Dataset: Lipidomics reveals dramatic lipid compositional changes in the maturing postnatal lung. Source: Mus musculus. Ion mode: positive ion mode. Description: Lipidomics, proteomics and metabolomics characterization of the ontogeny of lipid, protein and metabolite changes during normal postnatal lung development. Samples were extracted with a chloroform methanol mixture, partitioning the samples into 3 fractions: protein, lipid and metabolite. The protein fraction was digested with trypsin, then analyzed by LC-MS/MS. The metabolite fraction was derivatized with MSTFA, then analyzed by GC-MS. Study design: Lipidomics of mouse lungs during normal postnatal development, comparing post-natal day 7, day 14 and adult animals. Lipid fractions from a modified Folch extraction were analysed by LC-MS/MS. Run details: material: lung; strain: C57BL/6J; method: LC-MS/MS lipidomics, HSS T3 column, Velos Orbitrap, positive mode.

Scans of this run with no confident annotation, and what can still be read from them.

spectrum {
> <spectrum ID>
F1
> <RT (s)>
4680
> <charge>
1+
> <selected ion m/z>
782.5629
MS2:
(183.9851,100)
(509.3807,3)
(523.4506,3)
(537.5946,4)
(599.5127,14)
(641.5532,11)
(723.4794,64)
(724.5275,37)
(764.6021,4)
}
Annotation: Best ion formula, uncertain: C44H81NO8P+. A better scan would help confirm this.

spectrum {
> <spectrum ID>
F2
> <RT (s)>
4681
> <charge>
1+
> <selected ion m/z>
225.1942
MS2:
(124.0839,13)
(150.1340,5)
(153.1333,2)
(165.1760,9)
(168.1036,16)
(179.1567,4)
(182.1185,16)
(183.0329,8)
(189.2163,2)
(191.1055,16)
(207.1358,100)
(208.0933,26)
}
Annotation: Best ion formula, uncertain: C13H25N2O+. Some main peaks are unassigned, so the spectrum may be mixed.

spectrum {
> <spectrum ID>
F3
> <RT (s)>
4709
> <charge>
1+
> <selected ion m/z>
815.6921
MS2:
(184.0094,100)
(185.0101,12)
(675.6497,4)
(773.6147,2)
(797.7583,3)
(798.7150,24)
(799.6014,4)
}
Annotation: Best ion formula, uncertain: C47H96N2O6P+. Some main peaks are unassigned, so the spectrum may be mixed.

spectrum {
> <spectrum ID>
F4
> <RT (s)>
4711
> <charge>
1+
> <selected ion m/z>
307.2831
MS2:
(98.0959,44) "C6H12N+"
(112.1115,3)
(138.1269,100) "C9H16N+"
(139.1223,5) "C8H15N2+"
(153.1376,37) "C9H17N2+"
(155.1532,3)
(178.1579,89) "C12H20N+"
(179.1532,5) "C11H19N2+"
(193.1685,14) "C12H21N2+"
(195.1841,5) "C12H23N2+"
(210.1952,4) "C12H24N3+"
(218.1889,5) "C15H24N+"
(235.2154,11) "C15H27N2+"
(247.1786,2)
(250.2262,50) "C15H28N3+"
(290.2574,10) "C18H32N3+"
}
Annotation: Tentatively CCC1CC(=NN=C2CC(C)(C)NC(C)(C)C2)CC(C)(C)N1 or a related isomer (C18H34N4, [M+H]+). (p = 0.51).
Structure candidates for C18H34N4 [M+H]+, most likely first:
- CC1(C)CC(=NN=C2CC(C)(C)NC(C)(C)C2)CC(C)(C)N1 22%
- CCC1CC(=NN=C2CC(C)(C)NC(C)(C)C2)CC(C)(C)N1 9%
- none of these 69%

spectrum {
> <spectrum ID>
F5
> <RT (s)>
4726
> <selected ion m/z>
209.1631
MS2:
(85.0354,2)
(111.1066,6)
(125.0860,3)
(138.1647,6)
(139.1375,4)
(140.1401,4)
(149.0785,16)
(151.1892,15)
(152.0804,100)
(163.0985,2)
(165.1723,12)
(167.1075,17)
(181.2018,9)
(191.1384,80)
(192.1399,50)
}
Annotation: The ion is C12H21N2O+. A better scan would help confirm this. Some main peaks are unassigned, so the spectrum may be mixed.

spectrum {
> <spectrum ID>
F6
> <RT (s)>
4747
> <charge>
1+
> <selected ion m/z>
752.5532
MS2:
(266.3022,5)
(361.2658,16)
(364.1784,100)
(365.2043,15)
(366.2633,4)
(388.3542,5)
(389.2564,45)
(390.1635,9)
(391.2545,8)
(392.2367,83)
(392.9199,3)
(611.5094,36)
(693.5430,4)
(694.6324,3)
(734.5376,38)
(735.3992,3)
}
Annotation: Best ion formula, uncertain: C43H79NO7P+.

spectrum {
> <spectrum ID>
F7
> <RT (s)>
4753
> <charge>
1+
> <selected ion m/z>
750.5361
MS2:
(184.0718,3)
(361.2839,8) "C20H42O3P+"
(364.1984,100)
(365.1822,10)
(366.2953,4)
(386.2207,4)
(387.2656,47) "C28H35O+"
(390.2554,48)
(392.2070,3)
(609.6272,14)
(626.6681,5)
(692.6952,3)
(707.4747,3)
(732.5491,33)
}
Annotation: The ion is C43H77NO7P+. A better scan would help confirm this. (p = 0.98)

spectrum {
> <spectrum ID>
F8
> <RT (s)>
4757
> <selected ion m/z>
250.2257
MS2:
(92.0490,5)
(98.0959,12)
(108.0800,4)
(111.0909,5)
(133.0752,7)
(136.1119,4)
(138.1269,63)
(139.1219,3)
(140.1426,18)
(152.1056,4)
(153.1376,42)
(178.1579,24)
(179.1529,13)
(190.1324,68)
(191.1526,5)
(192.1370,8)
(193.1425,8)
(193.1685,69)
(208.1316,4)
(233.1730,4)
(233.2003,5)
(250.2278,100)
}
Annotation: By mass alone: 153.1376 C9H17N2+, 140.1426 C9H18N+, 138.1269 C9H16N+, 136.1119 C9H14N+, 111.0909 C6H11N2+, 108.0800 C7H10N+, 98.0959 C6H12N+, 92.0490 C6H6N+. Formula: undetermined. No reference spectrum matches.

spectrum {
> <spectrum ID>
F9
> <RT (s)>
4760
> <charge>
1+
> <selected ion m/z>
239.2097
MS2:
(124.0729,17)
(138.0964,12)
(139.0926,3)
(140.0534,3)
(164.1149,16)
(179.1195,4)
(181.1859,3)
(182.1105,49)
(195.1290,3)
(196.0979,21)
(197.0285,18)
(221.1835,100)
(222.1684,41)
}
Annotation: The ion is C14H27N2O+. A better scan would help confirm this. Some main peaks are unassigned, so the spectrum may be mixed.

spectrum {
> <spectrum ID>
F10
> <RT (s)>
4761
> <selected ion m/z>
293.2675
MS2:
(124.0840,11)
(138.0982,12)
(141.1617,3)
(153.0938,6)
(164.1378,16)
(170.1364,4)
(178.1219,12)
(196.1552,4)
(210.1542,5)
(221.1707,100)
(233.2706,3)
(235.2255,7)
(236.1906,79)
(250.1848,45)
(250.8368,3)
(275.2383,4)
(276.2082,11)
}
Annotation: The ion is C17H33N4+. A better scan would help confirm this. Some main peaks are unassigned, so the spectrum may be mixed.

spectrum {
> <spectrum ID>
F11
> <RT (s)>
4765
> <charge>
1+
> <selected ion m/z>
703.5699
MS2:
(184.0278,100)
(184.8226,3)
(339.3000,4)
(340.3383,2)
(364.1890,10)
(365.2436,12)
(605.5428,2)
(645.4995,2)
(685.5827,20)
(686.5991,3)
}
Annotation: Candidate ion formulas, none certain: C39H80N2O6P+ 0.21. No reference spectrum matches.

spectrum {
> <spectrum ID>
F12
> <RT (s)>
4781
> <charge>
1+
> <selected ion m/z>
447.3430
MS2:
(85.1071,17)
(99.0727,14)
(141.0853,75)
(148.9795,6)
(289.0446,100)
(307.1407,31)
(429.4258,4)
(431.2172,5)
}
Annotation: Best ion formula, uncertain: C28H47O4+. Some main peaks are unassigned, so the spectrum may be mixed.

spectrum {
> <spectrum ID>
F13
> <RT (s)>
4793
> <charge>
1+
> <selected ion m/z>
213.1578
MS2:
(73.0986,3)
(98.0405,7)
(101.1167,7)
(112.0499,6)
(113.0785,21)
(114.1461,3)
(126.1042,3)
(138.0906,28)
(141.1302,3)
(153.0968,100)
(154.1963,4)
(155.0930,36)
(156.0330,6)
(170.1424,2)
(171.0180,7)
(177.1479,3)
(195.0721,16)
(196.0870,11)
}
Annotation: The ion is C11H21N2O2+. A better scan would help confirm this. Some main peaks are unassigned, so the spectrum may be mixed.

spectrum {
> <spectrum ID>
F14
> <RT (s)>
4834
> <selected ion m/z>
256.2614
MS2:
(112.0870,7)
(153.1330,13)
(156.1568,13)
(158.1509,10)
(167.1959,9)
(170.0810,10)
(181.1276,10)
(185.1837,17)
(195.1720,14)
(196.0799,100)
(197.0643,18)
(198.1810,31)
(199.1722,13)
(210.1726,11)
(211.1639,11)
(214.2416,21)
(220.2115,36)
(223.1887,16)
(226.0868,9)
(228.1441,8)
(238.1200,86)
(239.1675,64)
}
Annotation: Best ion formula, uncertain: C16H34NO+. Some main peaks are unassigned, so the spectrum may be mixed.

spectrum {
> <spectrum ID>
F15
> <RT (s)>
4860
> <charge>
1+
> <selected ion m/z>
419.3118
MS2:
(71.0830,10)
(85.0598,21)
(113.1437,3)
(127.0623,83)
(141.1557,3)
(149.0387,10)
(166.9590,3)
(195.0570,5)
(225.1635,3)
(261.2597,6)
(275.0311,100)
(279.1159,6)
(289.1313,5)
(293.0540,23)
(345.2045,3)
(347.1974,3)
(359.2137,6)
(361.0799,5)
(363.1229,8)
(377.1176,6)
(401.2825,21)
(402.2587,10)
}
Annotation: Best ion formula, uncertain: C26H43O4+. Some main peaks are unassigned, so the spectrum may be mixed.

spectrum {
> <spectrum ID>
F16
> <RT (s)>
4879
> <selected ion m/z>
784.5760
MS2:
(184.0129,100) "C5H8NNaO3P+"
(185.0107,6)
(439.3398,2)
(579.7078,4)
(601.5826,12)
(643.6470,7)
(722.5408,2)
(724.6510,10)
(725.5449,72) "C42H78O7P+"
(726.5281,17)
(740.6769,2)
(741.9496,4)
(749.6395,5)
(765.9067,3)
(766.7307,15)
(767.7473,4)
}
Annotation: A weak lead: PC 34:0, C42H84NO8P, [M+Na]+. (p = 0.56)

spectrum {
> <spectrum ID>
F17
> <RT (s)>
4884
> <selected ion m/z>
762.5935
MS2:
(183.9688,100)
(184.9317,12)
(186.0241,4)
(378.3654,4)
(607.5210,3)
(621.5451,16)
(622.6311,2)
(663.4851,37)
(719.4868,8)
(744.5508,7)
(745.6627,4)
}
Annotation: Best ion formula, uncertain: C42H85NO8P+. Some main peaks are unassigned, so the spectrum may be mixed.

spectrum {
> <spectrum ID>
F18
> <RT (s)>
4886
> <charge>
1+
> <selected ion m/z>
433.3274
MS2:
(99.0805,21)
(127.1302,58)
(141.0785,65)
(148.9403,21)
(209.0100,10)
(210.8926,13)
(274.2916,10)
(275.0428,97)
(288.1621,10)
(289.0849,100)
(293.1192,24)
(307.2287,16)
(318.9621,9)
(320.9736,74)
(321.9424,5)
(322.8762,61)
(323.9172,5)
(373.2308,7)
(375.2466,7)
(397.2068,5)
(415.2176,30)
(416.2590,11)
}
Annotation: Best ion formula, uncertain: C27H45O4+. Some main peaks are unassigned, so the spectrum may be mixed.

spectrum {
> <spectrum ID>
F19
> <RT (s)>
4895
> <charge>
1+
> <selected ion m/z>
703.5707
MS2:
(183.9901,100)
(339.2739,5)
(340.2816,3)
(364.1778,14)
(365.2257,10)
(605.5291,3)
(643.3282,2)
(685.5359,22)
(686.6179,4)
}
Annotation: Candidate ion formulas, none certain: C39H80N2O6P+ 0.10. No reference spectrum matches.

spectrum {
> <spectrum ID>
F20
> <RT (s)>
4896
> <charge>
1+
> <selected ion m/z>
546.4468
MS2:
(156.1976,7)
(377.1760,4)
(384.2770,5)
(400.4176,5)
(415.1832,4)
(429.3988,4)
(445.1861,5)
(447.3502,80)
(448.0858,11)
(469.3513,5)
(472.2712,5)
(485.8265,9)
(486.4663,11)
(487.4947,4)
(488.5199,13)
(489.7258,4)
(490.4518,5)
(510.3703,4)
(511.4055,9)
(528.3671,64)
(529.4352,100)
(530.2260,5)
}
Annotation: Best ion formula, uncertain: C34H60NO4+. Some main peaks are unassigned, so the spectrum may be mixed.

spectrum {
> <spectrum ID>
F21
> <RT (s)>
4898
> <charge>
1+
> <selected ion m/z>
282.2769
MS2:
(95.0851,9) "C7H11+"
(97.1007,15) "C7H13+"
(100.0751,7) "C5H10NO+"
(109.1006,9) "C8H13+"
(111.0798,5) "C7H11O+"
(111.1162,10) "C8H15+"
(114.0907,11) "C6H12NO+"
(121.1005,8) "C9H13+"
(123.1160,6) "C9H15+"
(124.1115,6) "C8H14N+"
(128.1063,8) "C7H14NO+"
(135.1159,13) "C10H15+"
(138.1270,6) "C9H16N+"
(142.1217,6) "C8H16NO+"
(149.1315,10) "C11H17+"
(163.1472,8)
(170.1528,6) "C10H20NO+"
(199.1427,13)
(213.1583,8)
(247.2403,30) "C18H31+"
(265.2508,24) "C18H33O+"
(282.2772,100) "C18H36NO+ (precursor)"
}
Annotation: A weak lead: FA 18:1 amide, C18H35NO, [M+H]+. (p = 0.59)

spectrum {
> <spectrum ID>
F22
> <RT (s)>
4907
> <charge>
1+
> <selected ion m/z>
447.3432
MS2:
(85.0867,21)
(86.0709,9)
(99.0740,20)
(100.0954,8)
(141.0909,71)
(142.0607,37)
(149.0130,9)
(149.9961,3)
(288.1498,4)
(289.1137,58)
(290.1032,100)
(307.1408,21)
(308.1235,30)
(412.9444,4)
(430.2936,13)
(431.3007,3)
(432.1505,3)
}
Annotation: Best ion formula, uncertain: C28H47O4+. Some main peaks are unassigned, so the spectrum may be mixed.
